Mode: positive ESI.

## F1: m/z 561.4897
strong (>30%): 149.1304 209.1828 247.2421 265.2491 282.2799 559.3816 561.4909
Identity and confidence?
Best ion formula, uncertain: C36H65O4+. Retention 502 s.

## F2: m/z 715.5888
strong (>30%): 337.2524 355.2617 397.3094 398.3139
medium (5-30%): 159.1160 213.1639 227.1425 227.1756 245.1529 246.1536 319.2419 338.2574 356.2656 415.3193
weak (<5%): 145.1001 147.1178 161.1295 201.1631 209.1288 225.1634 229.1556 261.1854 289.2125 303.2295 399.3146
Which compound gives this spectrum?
Likely formula C45H78O6 ([M+H]+, ion C45H79O6+). Class: Steroids and steroid derivatives. Confidence 0.83. Retention 450 s.
Possible structures for C45H78O6 [M+H]+ (probability): CCCCCCCCC=CCCCCCCCC(=O)OC1CCC2(C)C(C1)CC(O)C1C2CC(O)C2(C)C(C(C)CCC(=O)OC(C)C)CCC12 (in silico), p=9% | CCCCCCCCC=CCCCCCCCC(=O)OC1CC2C(C(O)CC3CC(O)CCC32C)C2CCC(C(C)CCC(=O)OC(C)C)C12C (in silico), p=3% | something else, p=88%
Peaks: 415.3193 = C27H43O3+ | 397.3094 = C27H41O2+ | 355.2617 = C24H35O2+ | 337.2524 = C24H33O+ | 319.2419 = C24H31+ | 245.1529 = C16H21O2+ | 227.1425 = C16H19O+ | 213.1639 = C16H21+ | 159.1160 = C12H15+

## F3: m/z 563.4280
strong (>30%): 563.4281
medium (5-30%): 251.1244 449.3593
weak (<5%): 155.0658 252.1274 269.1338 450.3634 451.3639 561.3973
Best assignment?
Likely formula C32H60O6 ([M+Na]+, ion C32H60NaO6+). Confidence 0.76. Retention 427 s.
Peaks: 563.4281 = C32H60NaO6+ (precursor) | 449.3593 = C26H50NaO4+ (loss of C6H10O2) | 251.1244 = C12H20NaO4+

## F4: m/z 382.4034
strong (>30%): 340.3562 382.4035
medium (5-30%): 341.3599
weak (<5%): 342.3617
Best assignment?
Best ion formula, uncertain: C25H52NO+. A better scan would help confirm this. Confidence 0.88. Retention 435 s.
Peaks: 382.4035 = C25H52NO+ (precursor) | 340.3562 = C22H46NO+ (loss of C3H6)

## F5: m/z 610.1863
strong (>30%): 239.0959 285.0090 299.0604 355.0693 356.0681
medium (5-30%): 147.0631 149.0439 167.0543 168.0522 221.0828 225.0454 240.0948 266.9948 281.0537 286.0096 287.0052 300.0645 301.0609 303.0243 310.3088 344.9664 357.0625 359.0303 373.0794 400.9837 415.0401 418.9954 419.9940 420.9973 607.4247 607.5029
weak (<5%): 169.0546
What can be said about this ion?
Reads as siloxane background ion. A better scan would help confirm this. Confidence 0.93. Retention 458 s.

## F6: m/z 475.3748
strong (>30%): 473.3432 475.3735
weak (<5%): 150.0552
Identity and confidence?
Best ion formula, uncertain: C28H52NaO4+. This ion alone may not settle the call. Some main peaks are unassigned, so the spectrum may be mixed. Retention 429 s.

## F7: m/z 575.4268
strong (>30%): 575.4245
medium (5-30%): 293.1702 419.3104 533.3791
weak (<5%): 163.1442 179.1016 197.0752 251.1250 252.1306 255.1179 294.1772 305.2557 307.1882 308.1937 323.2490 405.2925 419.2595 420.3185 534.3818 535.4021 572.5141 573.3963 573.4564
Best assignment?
Neutral losses: C3H6 to 533.3791. Low-mass fragments fit 163.1442 C7H19N2O2+. Retention 436 s.

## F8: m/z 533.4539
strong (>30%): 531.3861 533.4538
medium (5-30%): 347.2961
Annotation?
Best ion formula, uncertain: C32H62NaO4+. A better scan would help confirm this. Retention 492 s.

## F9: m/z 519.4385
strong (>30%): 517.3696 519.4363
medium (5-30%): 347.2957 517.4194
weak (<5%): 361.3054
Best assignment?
The ion is C31H60NaO4+. This ion alone may not settle the call. Retention 474 s.

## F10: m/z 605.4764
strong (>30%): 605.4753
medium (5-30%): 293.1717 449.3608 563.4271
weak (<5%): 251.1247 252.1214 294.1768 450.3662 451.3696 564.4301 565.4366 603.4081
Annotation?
Best ion formula, uncertain: C35H66NaO6+. Confidence 0.59. Retention 491 s.
Peaks: 605.4753 = C35H66NaO6+ (precursor) | 563.4271 = C32H60NaO6+ (loss of C3H6) | 293.1717 = C15H26NaO4+ | 251.1247 = C12H20NaO4+

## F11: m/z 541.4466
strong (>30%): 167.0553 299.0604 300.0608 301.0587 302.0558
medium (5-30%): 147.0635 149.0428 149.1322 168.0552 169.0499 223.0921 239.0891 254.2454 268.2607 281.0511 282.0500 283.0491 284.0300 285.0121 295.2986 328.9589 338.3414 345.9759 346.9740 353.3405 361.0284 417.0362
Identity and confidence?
Low-mass fragments fit 168.0552 C10H6N3+, 149.1322 C11H17+. Retention 428 s.

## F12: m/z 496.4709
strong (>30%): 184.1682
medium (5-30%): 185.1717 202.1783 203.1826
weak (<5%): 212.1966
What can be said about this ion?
Best ion formula, uncertain: C31H62NO3+. A better scan would help confirm this. Retention 440 s.

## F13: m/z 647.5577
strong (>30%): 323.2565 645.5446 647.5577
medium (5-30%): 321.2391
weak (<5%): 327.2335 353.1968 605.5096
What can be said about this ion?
Tentative formulas, best first: C39H76NaO5+, score 0.08. Retention 498 s.

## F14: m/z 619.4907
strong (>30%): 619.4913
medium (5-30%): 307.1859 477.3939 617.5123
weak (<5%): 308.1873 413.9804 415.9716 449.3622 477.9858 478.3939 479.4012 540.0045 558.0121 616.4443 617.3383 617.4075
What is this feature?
Best ion formula, uncertain: C36H68NaO6+. A better scan would help confirm this. Retention 478 s.

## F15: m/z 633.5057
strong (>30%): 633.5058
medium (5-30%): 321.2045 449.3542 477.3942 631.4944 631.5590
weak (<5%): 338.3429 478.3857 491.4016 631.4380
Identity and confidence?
Best ion formula, uncertain: C37H70NaO6+. A better scan would help confirm this. Retention 493 s.

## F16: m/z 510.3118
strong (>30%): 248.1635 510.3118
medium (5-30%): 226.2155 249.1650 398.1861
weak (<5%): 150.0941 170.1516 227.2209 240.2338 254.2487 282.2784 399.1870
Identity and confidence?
Best ion formula, uncertain: C33H40N3O2+. Confidence 0.51. Retention 441 s.
Peaks: 510.3118 = C33H40N3O2+ (precursor) | 398.1861 = C25H24N3O2+ (loss of C8H16) | 248.1635 = C15H22NO2+ | 226.2155 = C14H28NO+

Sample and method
Instrument: maXis
Preparation in this study: Chemically synthesized acyl ester mixtures; LC-MS/MS on Bruker maXis HD Q-ToF, Kinetex polar C18 column, water/acetonitrile with 0.1% formic acid gradient, positive mode.
Method: LC-MS/MS, maXis Q-ToF, positive mode
Material: synthetic acyl ester mixture with fatty acid C20:0
Run type: standard
Dataset: Synthetic mixtures of acyl esters
MassIVE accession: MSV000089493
